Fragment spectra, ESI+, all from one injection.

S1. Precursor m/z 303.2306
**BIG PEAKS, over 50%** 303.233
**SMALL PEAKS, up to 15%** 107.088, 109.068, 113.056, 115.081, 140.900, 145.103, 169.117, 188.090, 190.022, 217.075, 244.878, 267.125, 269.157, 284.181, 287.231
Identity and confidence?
Tentative composition C20H31O2+. This scan alone may not settle the call. RT 7.2 min.

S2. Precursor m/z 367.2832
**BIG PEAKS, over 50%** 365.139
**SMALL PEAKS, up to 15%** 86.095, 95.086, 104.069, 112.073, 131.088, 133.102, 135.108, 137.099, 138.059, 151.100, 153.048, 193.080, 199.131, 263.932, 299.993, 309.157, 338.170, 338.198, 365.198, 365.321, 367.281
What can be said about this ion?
Ion formula C20H40NaO4+; adduct and structure open. Another ion of the same compound would help confirm this. Some main peaks are unassigned, so the spectrum may be mixed. RT 7.2 min.

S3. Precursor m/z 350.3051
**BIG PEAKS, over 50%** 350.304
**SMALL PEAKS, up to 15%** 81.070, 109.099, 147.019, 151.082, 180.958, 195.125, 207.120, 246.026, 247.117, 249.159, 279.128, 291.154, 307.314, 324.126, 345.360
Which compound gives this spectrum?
Tentative composition C22H40NO2+. This scan alone may not settle the call. RT 7.3 min.

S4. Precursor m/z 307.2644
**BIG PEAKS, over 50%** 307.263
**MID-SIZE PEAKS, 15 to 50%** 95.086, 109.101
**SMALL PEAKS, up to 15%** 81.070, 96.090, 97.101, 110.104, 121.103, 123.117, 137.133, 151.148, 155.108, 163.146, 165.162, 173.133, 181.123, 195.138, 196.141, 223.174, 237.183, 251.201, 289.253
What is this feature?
C20H35O2+; most likely C20H34O2 as [M+H]+. No structure assigned. RT 7.4 min.
Peak assignments: 81.070 C6H9+; 95.086 C7H11+; 97.101 C7H13+; 109.101 C8H13+; 123.117 C9H15+; 137.133 C10H17+; 151.148 C11H19+; 155.108 C9H15O2+; 181.123 C11H17O2+; 195.138 C12H19O2+; 251.201 C16H27O2+ loss of C4H8; 289.253 C20H33O+ loss of H2O; 307.263 C20H35O2+ (precursor)

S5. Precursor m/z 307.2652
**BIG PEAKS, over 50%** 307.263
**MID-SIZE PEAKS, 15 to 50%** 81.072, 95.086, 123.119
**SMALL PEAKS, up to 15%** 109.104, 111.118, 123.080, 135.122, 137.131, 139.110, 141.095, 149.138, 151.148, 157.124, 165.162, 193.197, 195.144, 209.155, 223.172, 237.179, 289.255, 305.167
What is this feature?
Tentative composition C20H35O2+. RT 7.4 min.

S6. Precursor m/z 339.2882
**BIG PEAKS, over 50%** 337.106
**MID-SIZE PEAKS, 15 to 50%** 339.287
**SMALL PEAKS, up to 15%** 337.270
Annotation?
Tentative composition C21H39O3+. This scan alone may not settle the call. Some main peaks are unassigned, so the spectrum may be mixed. RT 7.4 min.

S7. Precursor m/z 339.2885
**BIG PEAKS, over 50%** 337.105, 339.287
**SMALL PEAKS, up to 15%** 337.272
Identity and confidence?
Tentative composition C21H39O3+. This scan alone may not settle the call. RT 7.4 min.

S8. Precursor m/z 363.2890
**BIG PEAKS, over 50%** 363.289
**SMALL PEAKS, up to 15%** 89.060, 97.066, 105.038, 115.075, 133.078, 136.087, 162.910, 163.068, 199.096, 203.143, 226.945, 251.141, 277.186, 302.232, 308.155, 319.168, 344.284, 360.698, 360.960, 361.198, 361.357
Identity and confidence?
Ion formula C21H40NaO3+; adduct and structure open. Another ion of the same compound would help confirm this. RT 7.4 min.

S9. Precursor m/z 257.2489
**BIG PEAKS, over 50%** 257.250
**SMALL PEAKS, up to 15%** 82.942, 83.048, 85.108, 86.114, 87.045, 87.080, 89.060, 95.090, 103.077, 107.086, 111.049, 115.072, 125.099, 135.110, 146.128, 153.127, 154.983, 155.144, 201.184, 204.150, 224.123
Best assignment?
By mass alone: 155.144 C10H19O+, 89.060 C4H9O2+. Commonly read as 89.060 (polyethylene glycol unit), though other structures fit. No confident formula. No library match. RT 7.4 min.

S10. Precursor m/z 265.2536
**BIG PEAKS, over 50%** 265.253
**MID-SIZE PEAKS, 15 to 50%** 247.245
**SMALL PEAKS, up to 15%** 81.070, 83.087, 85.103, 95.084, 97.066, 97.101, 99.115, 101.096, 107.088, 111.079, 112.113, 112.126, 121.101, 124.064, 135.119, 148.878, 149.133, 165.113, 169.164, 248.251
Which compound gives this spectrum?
Ion formula C18H33O+; adduct and structure open. This scan alone may not settle the call. RT 7.5 min.

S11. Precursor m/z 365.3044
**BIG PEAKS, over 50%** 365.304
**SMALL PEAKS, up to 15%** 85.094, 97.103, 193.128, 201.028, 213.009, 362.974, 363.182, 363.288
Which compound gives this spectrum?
Tentative composition C23H41O3+. This scan alone may not settle the call. RT 7.5 min.

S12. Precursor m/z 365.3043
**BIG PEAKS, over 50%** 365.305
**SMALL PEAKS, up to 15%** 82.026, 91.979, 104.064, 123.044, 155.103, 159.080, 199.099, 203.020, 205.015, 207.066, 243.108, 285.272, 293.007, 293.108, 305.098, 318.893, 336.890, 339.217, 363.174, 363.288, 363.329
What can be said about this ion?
Tentative composition C23H41O3+. This scan alone may not settle the call. RT 7.5 min.

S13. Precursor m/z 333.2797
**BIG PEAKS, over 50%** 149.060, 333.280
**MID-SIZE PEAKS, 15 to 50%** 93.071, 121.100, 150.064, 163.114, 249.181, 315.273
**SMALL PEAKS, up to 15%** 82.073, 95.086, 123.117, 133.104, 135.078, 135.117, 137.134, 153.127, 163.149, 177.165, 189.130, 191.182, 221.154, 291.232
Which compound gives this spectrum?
A weak lead: FA 22:4, C22H36O2, [M+H]+. RT 7.5 min.
Peak assignments: 93.071 C7H9+; 95.086 C7H11+; 121.100 C9H13+; 123.117 C9H15+; 135.117 C10H15+; 149.060 C9H9O2+; 153.127 C10H17O+; 163.149 C12H19+; 177.165 C13H21+; 221.154 C14H21O2+; 291.232 C19H31O2+ loss of C3H6; 333.280 C22H37O2+ (precursor)

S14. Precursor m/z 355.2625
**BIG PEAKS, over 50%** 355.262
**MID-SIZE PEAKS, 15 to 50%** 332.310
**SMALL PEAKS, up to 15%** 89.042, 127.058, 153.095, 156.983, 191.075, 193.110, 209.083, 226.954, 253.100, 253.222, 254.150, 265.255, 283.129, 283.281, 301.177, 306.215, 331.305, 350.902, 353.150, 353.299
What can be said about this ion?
Tentative composition C22H36NaO2+. Another ion of the same compound would help confirm this. RT 7.5 min.

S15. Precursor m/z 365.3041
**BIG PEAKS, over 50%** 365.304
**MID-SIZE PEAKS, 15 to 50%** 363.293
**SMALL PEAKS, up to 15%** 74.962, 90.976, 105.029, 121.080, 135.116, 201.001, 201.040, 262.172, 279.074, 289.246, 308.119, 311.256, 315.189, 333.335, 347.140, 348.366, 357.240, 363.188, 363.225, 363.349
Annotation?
Tentative composition C23H41O3+. This scan alone may not settle the call. RT 7.5 min.

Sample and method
Source: Homo sapiens
Mass spectrometer: impact
Study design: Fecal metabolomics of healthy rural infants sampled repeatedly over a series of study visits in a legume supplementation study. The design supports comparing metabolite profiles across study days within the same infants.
Time: day 18
Method: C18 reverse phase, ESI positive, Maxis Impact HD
Clinical group: healthy
Extract: ethanol-water (9:1)
Material: feces
Project: Malawi Legume Study
Tags: Stool, metabolomics
